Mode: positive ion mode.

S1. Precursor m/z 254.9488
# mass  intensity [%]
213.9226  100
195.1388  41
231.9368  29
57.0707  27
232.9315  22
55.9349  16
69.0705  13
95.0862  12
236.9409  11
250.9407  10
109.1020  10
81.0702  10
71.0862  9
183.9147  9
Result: Likely inorganic or metal-containing ion. Confidence 0.80. Observed at 276 s.

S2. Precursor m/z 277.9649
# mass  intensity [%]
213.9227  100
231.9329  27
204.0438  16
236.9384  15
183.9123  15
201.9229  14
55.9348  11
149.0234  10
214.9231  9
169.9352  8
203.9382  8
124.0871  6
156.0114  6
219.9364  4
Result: Likely inorganic or metal-containing ion. Confidence 0.80. Observed at 276 s.

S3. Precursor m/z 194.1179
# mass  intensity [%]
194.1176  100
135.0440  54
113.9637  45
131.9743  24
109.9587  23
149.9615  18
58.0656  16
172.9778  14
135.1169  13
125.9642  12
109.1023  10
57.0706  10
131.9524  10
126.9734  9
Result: Ion formula probably C11H16NO2+. Observed at 278 s.

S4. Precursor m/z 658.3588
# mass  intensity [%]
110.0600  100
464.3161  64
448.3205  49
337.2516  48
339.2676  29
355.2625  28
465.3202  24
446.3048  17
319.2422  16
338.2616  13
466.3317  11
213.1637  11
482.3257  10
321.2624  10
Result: Formula candidates: C36H52NO10+ (score 0.28, explains 91%). Observed at 280 s.

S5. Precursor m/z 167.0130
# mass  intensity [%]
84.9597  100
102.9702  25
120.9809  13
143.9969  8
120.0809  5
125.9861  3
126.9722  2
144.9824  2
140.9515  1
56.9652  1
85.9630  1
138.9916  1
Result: Likely inorganic or metal-containing ion. Confidence 0.80. Observed at 281 s.

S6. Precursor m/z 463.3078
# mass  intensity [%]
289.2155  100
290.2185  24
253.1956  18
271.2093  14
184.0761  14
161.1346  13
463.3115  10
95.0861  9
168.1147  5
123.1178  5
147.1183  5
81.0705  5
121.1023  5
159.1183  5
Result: C27H43O6+; most likely C27H42O6 as [M+H]+. No structure assigned. Confidence 0.72. Observed at 283 s.
Fragment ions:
  81.0705 C6H9+
  95.0861 C7H11+
  123.1178 C9H15+
  253.1956 C19H25+
  289.2155 C19H29O2+
Chance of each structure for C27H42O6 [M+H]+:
  CC1C2C(CC3C4CCC5CC(O)C(O)CC5(C)C4CCC32C)OC12CCC(C(=O)O)CO2 (in silico), p=5%
  CC1C2C(CC3C4CC(O)C5CC(O)CCC5(C)C4CCC32C)OC12CCC(C(=O)O)CO2 (in silico), p=5%
  something else, p=90%

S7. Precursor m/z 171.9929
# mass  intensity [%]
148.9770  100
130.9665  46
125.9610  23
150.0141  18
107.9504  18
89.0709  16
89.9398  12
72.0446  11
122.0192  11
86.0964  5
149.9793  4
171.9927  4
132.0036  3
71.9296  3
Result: Likely inorganic or metal-containing ion. Confidence 0.80. Observed at 286 s.

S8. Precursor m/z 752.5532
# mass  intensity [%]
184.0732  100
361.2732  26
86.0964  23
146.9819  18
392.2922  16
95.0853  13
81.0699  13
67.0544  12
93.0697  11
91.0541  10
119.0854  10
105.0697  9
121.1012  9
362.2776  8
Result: Ion formula probably C43H79NO7P+. A better scan would help confirm this. Confidence 0.79. Observed at 319 s.
Fragment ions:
  67.0544 C5H7+
  81.0699 C6H9+
  86.0964 C5H12N+
  91.0541 C7H7+
  93.0697 C7H9+
  95.0853 C7H11+
  105.0697 C8H9+
  119.0854 C9H11+
  121.1012 C9H13+
  184.0732 C5H15NO4P+
  361.2732 C23H37O3+

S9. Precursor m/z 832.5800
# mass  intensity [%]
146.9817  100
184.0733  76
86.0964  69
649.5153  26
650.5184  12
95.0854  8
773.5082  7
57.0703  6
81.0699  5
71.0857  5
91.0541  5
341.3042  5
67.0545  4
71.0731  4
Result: C46H84NNaO8P+; most likely C46H84NO8P as [M+Na]+. No structure assigned. Likely class: Glycerophospholipids. Confidence 0.85. Observed at 341 s.
Fragment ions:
  57.0703 C4H9+
  67.0545 C5H7+
  71.0857 C5H11+
  81.0699 C6H9+
  86.0964 C5H12N+
  91.0541 C7H7+
  95.0854 C7H11+
  146.9817 C2H5NaO4P+
  341.3042 C21H41O3+
  773.5082 C43H75NaO8P+ (loss of C3H9N)

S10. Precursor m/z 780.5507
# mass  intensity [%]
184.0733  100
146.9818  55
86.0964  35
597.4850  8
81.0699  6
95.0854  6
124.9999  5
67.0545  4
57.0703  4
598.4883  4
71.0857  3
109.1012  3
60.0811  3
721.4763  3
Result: Tentatively the lipid PC 36:5 (C44H78NO8P, [M+H]+). Confidence 0.68. Observed at 345 s.
Fragment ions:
  57.0703 C4H9+
  67.0545 C5H7+
  81.0699 C6H9+
  86.0964 C5H12N+
  95.0854 C7H11+
  124.9999 C2H6O4P+
  184.0733 C5H15NO4P+

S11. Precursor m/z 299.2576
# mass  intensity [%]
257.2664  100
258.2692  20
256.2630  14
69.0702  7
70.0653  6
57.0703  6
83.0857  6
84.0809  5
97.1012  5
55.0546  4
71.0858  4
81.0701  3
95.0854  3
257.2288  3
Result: The ion is C18H35O3+. A better scan would help confirm this. Much of the strong signal is not assigned to this ion. Observed at 346 s.

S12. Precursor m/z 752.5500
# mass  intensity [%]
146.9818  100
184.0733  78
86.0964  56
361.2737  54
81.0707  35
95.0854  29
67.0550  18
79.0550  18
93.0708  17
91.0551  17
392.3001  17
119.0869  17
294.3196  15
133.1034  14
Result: Low-mass fragments fit 95.0854 C7H11+, 93.0708 C7H9+, 91.0551 C7H7+, 86.0964 C5H12N+, 81.0707 C6H9+, 79.0550 C6H7+, 67.0550 C5H7+. Often a marker: 91.0551 (benzyl or tropylium); isomers are possible. Observed at 346 s.

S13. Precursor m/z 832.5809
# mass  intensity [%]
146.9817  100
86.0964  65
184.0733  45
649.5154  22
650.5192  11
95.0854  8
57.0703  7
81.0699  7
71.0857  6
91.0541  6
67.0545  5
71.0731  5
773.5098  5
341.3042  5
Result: C46H84NNaO8P+; most likely C46H84NO8P as [M+Na]+. No structure assigned. Likely class: Glycerophospholipids. Confidence 0.85. Observed at 351 s.
Fragment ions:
  57.0703 C4H9+
  67.0545 C5H7+
  71.0857 C5H11+
  81.0699 C6H9+
  86.0964 C5H12N+
  91.0541 C7H7+
  95.0854 C7H11+
  146.9817 C2H5NaO4P+
  341.3042 C21H41O3+
  773.5098 C43H75NaO8P+ (loss of C3H9N)

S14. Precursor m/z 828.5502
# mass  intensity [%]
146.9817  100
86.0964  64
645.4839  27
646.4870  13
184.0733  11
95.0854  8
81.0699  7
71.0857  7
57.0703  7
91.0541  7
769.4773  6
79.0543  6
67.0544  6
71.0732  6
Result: C46H80NNaO8P+; most likely C46H80NO8P as [M+Na]+. No structure assigned. Likely class: Glycerophospholipids. Confidence 0.83. Observed at 352 s.
Fragment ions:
  57.0703 C4H9+
  67.0544 C5H7+
  71.0857 C5H11+
  79.0543 C6H7+
  81.0699 C6H9+
  86.0964 C5H12N+
  91.0541 C7H7+
  95.0854 C7H11+
  146.9817 C2H5NaO4P+
  769.4773 C43H71NaO8P+ (loss of C3H9N)

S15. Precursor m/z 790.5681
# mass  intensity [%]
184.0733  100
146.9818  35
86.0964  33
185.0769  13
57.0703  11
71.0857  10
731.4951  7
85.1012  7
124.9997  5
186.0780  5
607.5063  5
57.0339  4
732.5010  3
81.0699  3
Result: Ion formula probably C44H82NNaO7P+. Likely class: Glycerophospholipids. Confidence 0.56. Observed at 352 s.
Fragment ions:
  57.0339 C3H5O+
  57.0703 C4H9+
  71.0857 C5H11+
  85.1012 C6H13+
  86.0964 C5H12N+
  146.9818 C2H5NaO4P+
  731.4951 C41H73NaO7P+ (loss of C3H9N)

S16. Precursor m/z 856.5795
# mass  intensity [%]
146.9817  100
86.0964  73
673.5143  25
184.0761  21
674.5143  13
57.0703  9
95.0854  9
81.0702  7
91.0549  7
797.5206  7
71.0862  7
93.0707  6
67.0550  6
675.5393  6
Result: Likely the lipid PC 40:6 (C48H84NO8P, [M+Na]+). Confidence 0.81. Observed at 352 s.
Fragment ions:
  57.0703 C4H9+
  67.0550 C5H7+
  71.0862 C5H11+
  81.0702 C6H9+
  86.0964 C5H12N+
  91.0549 C7H7+
  93.0707 C7H9+
  95.0854 C7H11+
  146.9817 C2H5NaO4P+
  184.0761 C12H10NO+

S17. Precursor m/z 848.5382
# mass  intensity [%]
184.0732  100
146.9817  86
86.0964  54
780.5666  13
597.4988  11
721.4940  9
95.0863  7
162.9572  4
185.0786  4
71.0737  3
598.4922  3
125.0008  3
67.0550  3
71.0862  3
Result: Ion formula probably C45H80NNaO10P+. Another ion of the same compound would help confirm this. Confidence 0.55. Observed at 353 s.
Fragment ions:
  86.0964 C5H12N+
  95.0863 C7H11+
  146.9817 C2H5NaO4P+

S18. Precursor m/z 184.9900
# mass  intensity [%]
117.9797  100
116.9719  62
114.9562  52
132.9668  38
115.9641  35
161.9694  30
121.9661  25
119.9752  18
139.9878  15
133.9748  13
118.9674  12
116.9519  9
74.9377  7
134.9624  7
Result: Likely inorganic or metal-containing ion. Confidence 0.80. Observed at 355 s.

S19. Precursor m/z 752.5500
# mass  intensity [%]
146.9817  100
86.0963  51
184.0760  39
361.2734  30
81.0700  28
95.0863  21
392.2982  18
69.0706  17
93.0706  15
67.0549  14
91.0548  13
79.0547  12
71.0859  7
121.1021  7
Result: Low-mass fragments fit 121.1021 C9H13+, 95.0863 C7H11+, 93.0706 C7H9+, 91.0548 C7H7+, 86.0963 C5H12N+, 81.0700 C6H9+, 79.0547 C6H7+, 71.0859 C5H11+, 69.0706 C5H9+, 67.0549 C5H7+. Observed at 357 s.

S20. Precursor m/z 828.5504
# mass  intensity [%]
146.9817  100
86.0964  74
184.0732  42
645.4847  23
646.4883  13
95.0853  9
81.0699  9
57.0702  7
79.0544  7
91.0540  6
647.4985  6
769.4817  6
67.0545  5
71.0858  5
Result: C46H80NNaO8P+; most likely C46H80NO8P as [M+Na]+. No structure assigned. Likely class: Glycerophospholipids. Confidence 0.84. Observed at 362 s.
Fragment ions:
  57.0702 C4H9+
  67.0545 C5H7+
  71.0858 C5H11+
  79.0544 C6H7+
  81.0699 C6H9+
  86.0964 C5H12N+
  91.0540 C7H7+
  95.0853 C7H11+
  146.9817 C2H5NaO4P+
  769.4817 C43H71NaO8P+ (loss of C3H9N)

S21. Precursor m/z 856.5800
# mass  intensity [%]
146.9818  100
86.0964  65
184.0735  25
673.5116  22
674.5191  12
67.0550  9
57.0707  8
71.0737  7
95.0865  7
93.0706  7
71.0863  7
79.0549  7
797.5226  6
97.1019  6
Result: Likely the lipid PC 40:6 (C48H84NO8P, [M+Na]+). Confidence 0.82. Observed at 363 s.
Fragment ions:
  57.0707 C4H9+
  67.0550 C5H7+
  71.0863 C5H11+
  79.0549 C6H7+
  86.0964 C5H12N+
  93.0706 C7H9+
  95.0865 C7H11+
  97.1019 C7H13+
  146.9818 C2H5NaO4P+

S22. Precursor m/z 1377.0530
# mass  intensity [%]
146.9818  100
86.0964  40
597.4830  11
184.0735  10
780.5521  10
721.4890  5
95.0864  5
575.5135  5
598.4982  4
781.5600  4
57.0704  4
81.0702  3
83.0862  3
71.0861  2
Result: Low-mass fragments fit 95.0864 C7H11+, 86.0964 C5H12N+. Observed at 364 s.

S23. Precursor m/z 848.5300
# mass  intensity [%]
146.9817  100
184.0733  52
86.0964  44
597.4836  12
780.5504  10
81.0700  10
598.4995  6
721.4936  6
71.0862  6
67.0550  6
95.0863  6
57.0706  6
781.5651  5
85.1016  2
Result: Low-mass fragments fit 95.0863 C7H11+, 86.0964 C5H12N+, 81.0700 C6H9+, 71.0862 C5H11+, 67.0550 C5H7+, 57.0706 C4H9+. Observed at 364 s.

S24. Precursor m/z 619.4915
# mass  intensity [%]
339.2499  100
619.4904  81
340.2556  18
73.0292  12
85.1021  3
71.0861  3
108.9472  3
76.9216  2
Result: Ion formula probably C36H68NaO6+. Confidence 0.61. Observed at 365 s.
Fragment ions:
  73.0292 C3H5O2+
  339.2499 C18H36NaO4+
  619.4904 C36H68NaO6+ precursor

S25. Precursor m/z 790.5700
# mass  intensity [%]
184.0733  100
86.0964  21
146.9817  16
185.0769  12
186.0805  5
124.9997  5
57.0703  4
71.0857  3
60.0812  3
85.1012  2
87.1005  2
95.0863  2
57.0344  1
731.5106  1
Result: Ion formula probably C44H82NNaO7P+. Likely class: Glycerophospholipids. Confidence 0.56. Observed at 366 s.
Fragment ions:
  57.0703 C4H9+
  86.0964 C5H12N+
  146.9817 C2H5NaO4P+

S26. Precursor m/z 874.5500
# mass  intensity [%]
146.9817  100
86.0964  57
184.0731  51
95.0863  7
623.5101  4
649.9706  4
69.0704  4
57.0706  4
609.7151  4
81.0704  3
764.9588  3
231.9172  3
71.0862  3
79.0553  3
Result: Low-mass fragments fit 95.0863 C7H11+, 86.0964 C5H12N+. Observed at 367 s.

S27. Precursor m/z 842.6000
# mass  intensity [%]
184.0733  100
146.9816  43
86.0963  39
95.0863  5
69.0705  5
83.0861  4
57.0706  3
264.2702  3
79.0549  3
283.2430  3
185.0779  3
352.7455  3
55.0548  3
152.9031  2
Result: Ion formula probably C48H86NNaO7P+. Another ion of the same compound would help confirm this. Confidence 0.62. Observed at 370 s.
Fragment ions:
  69.0705 C5H9+
  86.0963 C5H12N+
  95.0863 C7H11+
  146.9816 C2H5NaO4P+

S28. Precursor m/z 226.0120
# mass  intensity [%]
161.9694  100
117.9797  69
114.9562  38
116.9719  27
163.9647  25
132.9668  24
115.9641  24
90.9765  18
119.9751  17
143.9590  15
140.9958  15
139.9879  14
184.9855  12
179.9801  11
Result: Likely inorganic or metal-containing ion. Confidence 0.80. Observed at 371 s.

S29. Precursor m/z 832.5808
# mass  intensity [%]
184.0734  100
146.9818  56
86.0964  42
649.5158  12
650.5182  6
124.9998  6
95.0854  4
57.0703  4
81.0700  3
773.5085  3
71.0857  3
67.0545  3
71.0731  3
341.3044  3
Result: Ion formula probably C46H84NNaO8P+. Likely class: Glycerophospholipids. Confidence 0.81. Observed at 372 s.
Fragment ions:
  86.0964 C5H12N+
  146.9818 C2H5NaO4P+

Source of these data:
Organism or sample type: Homo sapiens
Instrument: Q Exactive
Preparation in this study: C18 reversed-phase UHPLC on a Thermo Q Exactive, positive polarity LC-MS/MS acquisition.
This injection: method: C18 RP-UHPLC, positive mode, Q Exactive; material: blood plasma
Dataset: ONR HumanStudy
